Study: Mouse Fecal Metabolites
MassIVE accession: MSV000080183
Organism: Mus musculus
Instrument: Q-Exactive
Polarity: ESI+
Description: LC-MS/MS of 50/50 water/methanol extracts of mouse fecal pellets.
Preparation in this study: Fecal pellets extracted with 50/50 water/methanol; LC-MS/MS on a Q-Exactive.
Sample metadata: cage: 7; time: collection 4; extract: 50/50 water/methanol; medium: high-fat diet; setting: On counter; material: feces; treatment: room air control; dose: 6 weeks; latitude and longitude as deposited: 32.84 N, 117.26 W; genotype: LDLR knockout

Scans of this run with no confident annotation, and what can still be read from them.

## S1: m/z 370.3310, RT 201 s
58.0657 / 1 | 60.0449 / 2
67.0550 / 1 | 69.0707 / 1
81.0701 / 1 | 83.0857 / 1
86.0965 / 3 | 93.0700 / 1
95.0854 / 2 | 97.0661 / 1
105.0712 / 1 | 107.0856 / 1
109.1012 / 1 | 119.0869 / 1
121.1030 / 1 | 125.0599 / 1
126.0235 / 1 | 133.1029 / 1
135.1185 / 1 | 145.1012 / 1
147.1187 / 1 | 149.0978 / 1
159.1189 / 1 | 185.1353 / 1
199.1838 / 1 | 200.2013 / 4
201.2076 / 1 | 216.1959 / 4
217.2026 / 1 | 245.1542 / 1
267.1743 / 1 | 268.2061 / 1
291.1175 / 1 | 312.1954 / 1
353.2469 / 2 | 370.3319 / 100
Best ion formula, uncertain: C22H44NO3+. Estimated probability 0.80.
Annotated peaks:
- 370.3319 C22H44NO3+ precursor
- 216.1959 C12H26NO2+
- 200.2013 C12H26NO+
- 145.1012 C11H13+
- 125.0599 C7H9O2+
- 109.1012 C8H13+
- 107.0856 C8H11+
- 95.0854 C7H11+
- 93.0700 C7H9+
- 86.0965 C5H12N+
- 83.0857 C6H11+
- 81.0701 C6H9+
- 69.0707 C5H9+
- 67.0550 C5H7+
- 60.0449 C2H6NO+
- 58.0657 C3H8N+

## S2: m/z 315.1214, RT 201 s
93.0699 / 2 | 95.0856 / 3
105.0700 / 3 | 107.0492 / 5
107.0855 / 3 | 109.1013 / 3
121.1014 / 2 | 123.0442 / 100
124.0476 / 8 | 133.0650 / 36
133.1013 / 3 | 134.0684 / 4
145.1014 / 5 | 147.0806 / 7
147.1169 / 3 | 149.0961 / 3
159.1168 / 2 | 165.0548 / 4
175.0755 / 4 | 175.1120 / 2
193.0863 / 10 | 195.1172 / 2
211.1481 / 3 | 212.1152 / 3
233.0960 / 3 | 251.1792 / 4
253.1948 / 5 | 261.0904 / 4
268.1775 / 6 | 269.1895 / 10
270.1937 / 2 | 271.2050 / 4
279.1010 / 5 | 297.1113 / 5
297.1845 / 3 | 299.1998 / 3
C18H19O5+; most likely C18H18O5 as [M+H]+. No structure assigned. Class: Furanoid lignans. Estimated probability 0.82.
Annotated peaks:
- 297.1113 C18H17O4+
- 279.1010 C18H15O3+
- 261.0904 C18H13O2+
- 193.0863 C11H13O3+
- 175.0755 C11H11O2+
- 147.0806 C10H11O+
- 145.1014 C11H13+
- 133.0650 C9H9O+
- 123.0442 C7H7O2+
- 107.0492 C7H7O+
Chance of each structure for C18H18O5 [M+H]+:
- 4-Hydroxyenterolactone, O=C1OCC(Cc2cccc(O)c2)C1Cc1ccc(O)c(O)c1 (0.22)
- other (0.78)

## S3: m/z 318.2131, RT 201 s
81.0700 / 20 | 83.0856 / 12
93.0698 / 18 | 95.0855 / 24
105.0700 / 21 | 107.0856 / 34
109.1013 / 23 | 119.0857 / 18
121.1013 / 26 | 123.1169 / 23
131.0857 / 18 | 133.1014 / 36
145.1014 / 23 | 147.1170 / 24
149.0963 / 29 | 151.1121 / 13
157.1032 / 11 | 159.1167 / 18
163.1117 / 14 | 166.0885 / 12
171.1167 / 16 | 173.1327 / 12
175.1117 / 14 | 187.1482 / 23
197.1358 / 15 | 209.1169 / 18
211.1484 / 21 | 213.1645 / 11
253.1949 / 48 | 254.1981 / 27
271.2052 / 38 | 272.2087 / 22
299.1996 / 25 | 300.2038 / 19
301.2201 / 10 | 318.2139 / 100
Best ion formula, uncertain: C20H29O3+. What was isolated is the M+1 isotope of that ion. Estimated probability 0.80.

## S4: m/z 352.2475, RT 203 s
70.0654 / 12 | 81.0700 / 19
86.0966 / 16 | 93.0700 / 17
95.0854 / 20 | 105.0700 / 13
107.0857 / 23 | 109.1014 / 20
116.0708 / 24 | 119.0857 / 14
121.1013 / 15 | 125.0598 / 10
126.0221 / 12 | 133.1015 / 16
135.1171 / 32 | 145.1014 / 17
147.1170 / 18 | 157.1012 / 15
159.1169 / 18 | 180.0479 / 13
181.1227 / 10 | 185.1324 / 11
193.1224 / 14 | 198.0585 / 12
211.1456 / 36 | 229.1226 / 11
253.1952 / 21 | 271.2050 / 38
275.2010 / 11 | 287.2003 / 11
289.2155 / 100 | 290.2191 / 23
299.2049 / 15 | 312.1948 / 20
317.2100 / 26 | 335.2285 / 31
Best ion formula, uncertain: C20H34NO4+. Estimated probability 0.58.
Annotated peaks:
- 317.2100 C20H29O3+
- 289.2155 C19H29O2+
- 287.2003 C19H27O2+
- 275.2010 C18H27O2+
- 271.2050 C19H27O+
- 253.1952 C19H25+
- 193.1224 C12H17O2+
- 185.1324 C14H17+
- 181.1227 C11H17O2+
- 159.1169 C12H15+
- 157.1012 C12H13+
- 147.1170 C11H15+
- 145.1014 C11H13+
- 135.1171 C10H15+
- 133.1015 C10H13+
- 125.0598 C7H9O2+
- 121.1013 C9H13+
- 119.0857 C9H11+
- 109.1014 C8H13+
- 107.0857 C8H11+
- 105.0700 C8H9+
- 95.0854 C7H11+
- 93.0700 C7H9+
- 81.0700 C6H9+

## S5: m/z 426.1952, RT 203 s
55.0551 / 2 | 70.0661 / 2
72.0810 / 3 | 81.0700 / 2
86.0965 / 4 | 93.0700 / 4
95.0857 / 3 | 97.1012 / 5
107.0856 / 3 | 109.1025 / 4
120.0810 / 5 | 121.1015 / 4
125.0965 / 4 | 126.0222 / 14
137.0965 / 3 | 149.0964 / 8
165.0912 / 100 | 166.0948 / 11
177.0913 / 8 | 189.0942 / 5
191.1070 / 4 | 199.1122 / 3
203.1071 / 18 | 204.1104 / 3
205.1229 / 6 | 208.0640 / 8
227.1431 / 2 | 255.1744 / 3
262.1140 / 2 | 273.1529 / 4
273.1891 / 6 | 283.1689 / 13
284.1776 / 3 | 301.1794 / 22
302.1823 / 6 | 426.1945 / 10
C21H32NO6S+; most likely C21H31NO6S as [M+H]+. No structure assigned. Estimated probability 0.83.
Annotated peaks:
- 426.1945 C21H32NO6S+ precursor
- 301.1794 C19H25O3+
- 283.1689 C19H23O2+
- 273.1891 C15H29O2S+
- 273.1529 C14H25O3S+
- 208.0640 C7H14NO4S+
- 205.1229 C13H17O2+
- 203.1071 C13H15O2+
- 191.1070 C12H15O2+
- 189.0942 C9H17O2S+
- 177.0913 C11H13O2+
- 165.0912 C10H13O2+
- 149.0964 C10H13O+
- 126.0222 C2H8NO3S+
- 125.0965 C8H13O+
- 120.0810 C8H10N+
- 97.1012 C7H13+
- 93.0700 C7H9+

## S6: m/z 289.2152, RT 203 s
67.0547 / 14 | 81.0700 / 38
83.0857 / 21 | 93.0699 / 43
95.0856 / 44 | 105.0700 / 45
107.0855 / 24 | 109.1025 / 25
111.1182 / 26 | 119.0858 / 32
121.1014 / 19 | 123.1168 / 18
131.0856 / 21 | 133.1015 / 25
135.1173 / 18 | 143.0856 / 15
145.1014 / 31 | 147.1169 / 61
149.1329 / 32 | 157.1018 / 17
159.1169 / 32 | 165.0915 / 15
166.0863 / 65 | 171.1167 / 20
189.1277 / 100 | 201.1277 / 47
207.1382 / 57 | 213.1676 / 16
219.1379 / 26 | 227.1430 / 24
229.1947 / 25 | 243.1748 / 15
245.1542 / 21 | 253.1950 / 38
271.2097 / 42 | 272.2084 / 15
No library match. No confident formula. Losses from the precursor: 2 H2O to 253.1950, C2H6O to 243.1748, C2H4O2 to 229.1947. Low-mass fragments fit 171.1167 C13H15+, 159.1169 C12H15+, 157.1018 C12H13+, 149.1329 C11H17+, 147.1169 C11H15+, 145.1014 C11H13+, 143.0856 C11H11+, 135.1173 C10H15+, 133.1015 C10H13+, 131.0856 C10H11+, 123.1168 C9H15+, 121.1014 C9H13+, 119.0858 C9H11+, 107.0855 C8H11+, 105.0700 C8H9+, 95.0856 C7H11+, 93.0699 C7H9+, 83.0857 C6H11+, 81.0700 C6H9+, 67.0547 C5H7+.

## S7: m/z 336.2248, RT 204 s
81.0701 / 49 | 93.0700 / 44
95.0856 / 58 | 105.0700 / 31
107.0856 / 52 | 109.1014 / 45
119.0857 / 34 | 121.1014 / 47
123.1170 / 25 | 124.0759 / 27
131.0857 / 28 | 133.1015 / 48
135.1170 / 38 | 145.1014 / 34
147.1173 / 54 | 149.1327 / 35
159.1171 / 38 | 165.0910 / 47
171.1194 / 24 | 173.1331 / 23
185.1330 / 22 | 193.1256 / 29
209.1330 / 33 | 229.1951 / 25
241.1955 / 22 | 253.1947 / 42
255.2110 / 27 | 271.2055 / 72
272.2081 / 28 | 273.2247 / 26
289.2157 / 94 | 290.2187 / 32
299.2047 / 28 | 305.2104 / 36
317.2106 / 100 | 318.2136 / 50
Ion formula C20H31O4+; adduct and structure open. What was isolated is the M+1 isotope of that ion. Estimated probability 0.98.

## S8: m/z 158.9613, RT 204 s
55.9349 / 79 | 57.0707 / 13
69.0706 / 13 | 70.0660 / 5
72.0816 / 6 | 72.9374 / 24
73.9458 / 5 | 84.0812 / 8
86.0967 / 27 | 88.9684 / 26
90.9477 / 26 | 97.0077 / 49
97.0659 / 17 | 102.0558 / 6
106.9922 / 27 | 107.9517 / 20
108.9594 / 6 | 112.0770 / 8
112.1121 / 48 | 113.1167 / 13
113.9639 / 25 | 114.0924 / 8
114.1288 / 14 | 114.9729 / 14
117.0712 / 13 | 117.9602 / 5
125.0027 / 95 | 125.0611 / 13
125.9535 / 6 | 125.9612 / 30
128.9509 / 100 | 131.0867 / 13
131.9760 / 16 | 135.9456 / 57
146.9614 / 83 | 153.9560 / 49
Reads as inorganic or metal-containing ion. Estimated probability 0.80.

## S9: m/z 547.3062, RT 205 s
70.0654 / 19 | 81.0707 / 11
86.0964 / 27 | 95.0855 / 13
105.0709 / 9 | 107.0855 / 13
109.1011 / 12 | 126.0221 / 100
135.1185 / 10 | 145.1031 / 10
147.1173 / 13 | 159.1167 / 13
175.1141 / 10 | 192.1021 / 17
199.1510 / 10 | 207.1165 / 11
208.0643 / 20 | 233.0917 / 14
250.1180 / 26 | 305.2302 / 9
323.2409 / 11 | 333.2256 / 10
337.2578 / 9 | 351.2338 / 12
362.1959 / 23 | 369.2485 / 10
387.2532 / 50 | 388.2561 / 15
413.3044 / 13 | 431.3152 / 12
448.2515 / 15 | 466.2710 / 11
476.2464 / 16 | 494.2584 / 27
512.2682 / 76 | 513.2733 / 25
Best ion formula, uncertain: C26H47N2O8S+. Another ion of the same compound would help confirm this. Estimated probability 0.59.
Annotated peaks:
- 512.2682 C26H42NO7S+
- 494.2584 C26H40NO6S+
- 476.2464 C26H38NO5S+
- 448.2515 C25H38NO4S+
- 413.3044 C22H41N2O5+
- 387.2532 C24H35O4+
- 233.0917 C12H13N2O3+
- 208.0643 C7H14NO4S+
- 199.1510 C12H23S+
- 192.1021 C11H14NO2+
- 175.1141 C9H19OS+
- 159.1167 C12H15+
- 147.1173 C11H15+
- 126.0221 C2H8NO3S+
- 109.1011 C8H13+
- 107.0855 C8H11+
- 105.0709 C8H9+
- 95.0855 C7H11+
- 86.0964 C5H12N+
- 81.0707 C6H9+
- 70.0654 C4H8N+

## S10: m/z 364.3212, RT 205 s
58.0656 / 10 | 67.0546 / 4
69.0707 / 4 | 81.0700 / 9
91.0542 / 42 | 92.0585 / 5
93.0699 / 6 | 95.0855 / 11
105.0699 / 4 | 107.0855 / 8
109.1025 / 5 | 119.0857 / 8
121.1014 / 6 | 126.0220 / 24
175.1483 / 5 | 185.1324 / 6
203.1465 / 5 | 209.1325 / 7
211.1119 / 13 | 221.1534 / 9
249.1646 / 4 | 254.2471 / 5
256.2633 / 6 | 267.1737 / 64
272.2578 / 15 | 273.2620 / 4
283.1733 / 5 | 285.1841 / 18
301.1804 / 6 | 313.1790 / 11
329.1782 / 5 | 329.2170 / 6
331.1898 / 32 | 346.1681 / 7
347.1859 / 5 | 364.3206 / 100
Ion formula C23H42NO2+; adduct and structure open.

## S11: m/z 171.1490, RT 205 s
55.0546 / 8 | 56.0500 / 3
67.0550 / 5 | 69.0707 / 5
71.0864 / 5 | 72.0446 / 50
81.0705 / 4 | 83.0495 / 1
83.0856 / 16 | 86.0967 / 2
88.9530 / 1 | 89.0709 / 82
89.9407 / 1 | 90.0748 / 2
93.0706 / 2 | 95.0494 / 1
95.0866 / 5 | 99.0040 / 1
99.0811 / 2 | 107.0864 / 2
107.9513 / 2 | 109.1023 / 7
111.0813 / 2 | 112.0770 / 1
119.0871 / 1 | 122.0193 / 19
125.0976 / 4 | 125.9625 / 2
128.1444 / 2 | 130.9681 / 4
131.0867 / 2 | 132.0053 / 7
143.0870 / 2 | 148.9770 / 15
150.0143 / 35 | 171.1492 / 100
[M+H]+ of C9H18N2O; best candidate, uncertain: 3-Cyclohexyl-1,1-dimethylurea, CN(C)C(=O)NC1CCCCC1. Estimated probability 0.62.
Annotated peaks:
- 171.1492 C9H19N2O+ precursor
- 109.1023 C8H13+
- 95.0866 C7H11+
- 89.0709 C3H9N2O+
- 83.0856 C6H11+
- 81.0705 C6H9+
- 72.0446 C3H6NO+
- 71.0864 C5H11+
- 69.0707 C5H9+
- 67.0550 C5H7+
- 56.0500 C3H6N+
- 55.0546 C4H7+
Chance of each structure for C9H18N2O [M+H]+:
- 3-Cyclohexyl-1,1-dimethylurea, CN(C)C(=O)NC1CCCCC1 (0.62)
- other (0.38)

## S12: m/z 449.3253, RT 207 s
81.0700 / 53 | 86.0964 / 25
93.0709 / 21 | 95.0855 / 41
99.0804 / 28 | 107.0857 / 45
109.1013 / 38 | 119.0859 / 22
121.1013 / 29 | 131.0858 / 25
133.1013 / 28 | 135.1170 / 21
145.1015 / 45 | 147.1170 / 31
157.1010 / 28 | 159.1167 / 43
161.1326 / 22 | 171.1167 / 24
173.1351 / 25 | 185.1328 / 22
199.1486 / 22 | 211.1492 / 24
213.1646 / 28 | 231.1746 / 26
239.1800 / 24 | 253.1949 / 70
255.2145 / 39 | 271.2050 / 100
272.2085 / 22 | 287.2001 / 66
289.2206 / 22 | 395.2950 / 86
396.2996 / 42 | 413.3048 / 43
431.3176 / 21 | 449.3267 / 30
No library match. No confident formula. Losses from the precursor: 2 H2O to 413.3048, 3 H2O to 395.2950. Low-mass fragments fit 171.1167 C13H15+, 161.1326 C12H17+, 159.1167 C12H15+, 157.1010 C12H13+, 147.1170 C11H15+, 145.1015 C11H13+, 135.1170 C10H15+, 133.1013 C10H13+, 131.0858 C10H11+, 121.1013 C9H13+, 119.0859 C9H11+, 109.1013 C8H13+, 107.0857 C8H11+, 95.0855 C7H11+, 93.0709 C7H9+, 86.0964 C5H12N+, 81.0700 C6H9+. Often a marker: 86.0964 (leucine or isoleucine immonium); isomers are possible.

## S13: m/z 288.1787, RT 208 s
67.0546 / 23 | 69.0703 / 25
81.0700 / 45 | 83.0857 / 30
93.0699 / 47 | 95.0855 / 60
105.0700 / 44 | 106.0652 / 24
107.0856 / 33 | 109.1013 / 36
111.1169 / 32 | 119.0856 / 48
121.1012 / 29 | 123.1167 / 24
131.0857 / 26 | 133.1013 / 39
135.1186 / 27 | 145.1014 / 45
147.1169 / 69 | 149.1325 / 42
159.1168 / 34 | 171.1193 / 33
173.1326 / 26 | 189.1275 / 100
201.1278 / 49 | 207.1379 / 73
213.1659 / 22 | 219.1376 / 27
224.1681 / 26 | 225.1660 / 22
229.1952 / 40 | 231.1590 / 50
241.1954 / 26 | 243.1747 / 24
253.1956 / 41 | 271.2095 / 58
C14H26NO5+; most likely C14H25NO5 as [M+H]+. No structure assigned. Estimated probability 0.84.
Annotated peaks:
- 231.1590 C12H23O4+
- 207.1379 C13H19O2+
- 189.1275 C13H17O+
- 173.1326 C13H17+
- 159.1168 C12H15+
- 149.1325 C11H17+
- 147.1169 C11H15+
- 145.1014 C11H13+
- 133.1013 C10H13+
- 131.0857 C10H11+
- 123.1167 C9H15+
- 121.1012 C9H13+
- 119.0856 C9H11+
- 111.1169 C8H15+
- 109.1013 C8H13+
- 107.0856 C8H11+
- 106.0652 C7H8N+
- 105.0700 C8H9+
- 95.0855 C7H11+
- 93.0699 C7H9+
- 83.0857 C6H11+
- 81.0700 C6H9+
- 69.0703 C5H9+
- 67.0546 C5H7+
Chance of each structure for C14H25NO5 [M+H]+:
- O=C(O)CCCCCCCCCCC(=O)NCC(=O)O (in silico) (0.15)
- other (0.85)

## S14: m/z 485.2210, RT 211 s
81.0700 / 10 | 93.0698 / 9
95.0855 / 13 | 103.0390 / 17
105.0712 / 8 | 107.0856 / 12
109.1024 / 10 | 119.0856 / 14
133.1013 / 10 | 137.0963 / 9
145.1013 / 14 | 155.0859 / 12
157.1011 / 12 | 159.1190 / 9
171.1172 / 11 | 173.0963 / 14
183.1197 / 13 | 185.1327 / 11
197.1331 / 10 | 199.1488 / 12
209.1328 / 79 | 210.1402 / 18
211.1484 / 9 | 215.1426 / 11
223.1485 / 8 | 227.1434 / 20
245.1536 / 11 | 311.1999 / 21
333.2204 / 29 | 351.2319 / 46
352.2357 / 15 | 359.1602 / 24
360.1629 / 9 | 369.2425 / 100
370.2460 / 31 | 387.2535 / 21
C24H37O8S+; most likely C24H36O8S as [M+H]+. No structure assigned. Class: Steroids and steroid derivatives. Estimated probability 0.87.
Annotated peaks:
- 387.2535 C24H35O4+
- 311.1999 C21H27O2+
- 245.1536 C16H21O2+
- 227.1434 C16H19O+
- 223.1485 C17H19+
- 215.1426 C15H19O+
- 211.1484 C16H19+
- 210.1402 C16H18+•
- 209.1328 C16H17+
- 199.1488 C15H19+
- 197.1331 C15H17+
- 185.1327 C14H17+
- 183.1197 C11H19S+
- 173.0963 C12H13O+
- 171.1172 C13H15+
- 157.1011 C12H13+
- 155.0859 C12H11+
- 145.1013 C11H13+
- 137.0963 C9H13O+
- 133.1013 C10H13+
- 119.0856 C9H11+
- 109.1024 C8H13+
- 107.0856 C8H11+
- 103.0390 C4H7O3+
- 95.0855 C7H11+
- 93.0698 C7H9+
- 81.0700 C6H9+

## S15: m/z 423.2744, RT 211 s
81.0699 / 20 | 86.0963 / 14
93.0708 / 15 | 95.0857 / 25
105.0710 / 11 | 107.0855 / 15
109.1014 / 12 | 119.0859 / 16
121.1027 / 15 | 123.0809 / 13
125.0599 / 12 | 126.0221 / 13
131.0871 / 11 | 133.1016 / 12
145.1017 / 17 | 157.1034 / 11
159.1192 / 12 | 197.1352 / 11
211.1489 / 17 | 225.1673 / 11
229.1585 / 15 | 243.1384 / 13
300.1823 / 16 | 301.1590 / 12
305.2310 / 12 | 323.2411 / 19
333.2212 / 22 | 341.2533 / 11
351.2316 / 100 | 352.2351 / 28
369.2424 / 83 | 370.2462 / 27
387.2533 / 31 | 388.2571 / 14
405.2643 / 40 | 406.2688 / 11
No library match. No confident formula. Losses from the precursor: H2O to 405.2643, 2 H2O to 387.2533, 3 H2O to 369.2424. Low-mass fragments fit 145.1017 C11H13+, 133.1016 C10H13+, 119.0859 C9H11+, 109.1014 C8H13+, 107.0855 C8H11+, 105.0710 C8H9+, 95.0857 C7H11+, 93.0708 C7H9+, 86.0963 C5H12N+, 81.0699 C6H9+.
